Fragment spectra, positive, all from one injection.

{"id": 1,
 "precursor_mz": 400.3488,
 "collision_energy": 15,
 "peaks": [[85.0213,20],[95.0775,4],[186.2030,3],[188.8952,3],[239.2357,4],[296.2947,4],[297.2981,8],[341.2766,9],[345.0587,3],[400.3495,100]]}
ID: Precursor loses C3H9N to 341.2766. No confident formula. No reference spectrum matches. Eluted at 696 s.

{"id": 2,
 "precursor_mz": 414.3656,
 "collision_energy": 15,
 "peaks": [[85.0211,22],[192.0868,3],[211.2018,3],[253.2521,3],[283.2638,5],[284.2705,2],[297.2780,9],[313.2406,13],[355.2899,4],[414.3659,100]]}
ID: Precursor loses C3H9N to 355.2899. No confident formula. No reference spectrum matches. Eluted at 690 s.

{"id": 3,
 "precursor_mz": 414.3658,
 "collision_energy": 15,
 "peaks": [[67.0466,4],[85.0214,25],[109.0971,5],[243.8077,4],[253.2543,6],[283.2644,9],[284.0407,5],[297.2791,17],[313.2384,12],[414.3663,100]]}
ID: No confident formula. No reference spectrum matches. Eluted at 691 s.

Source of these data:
Instrument: Waters SYNAPT G2-S
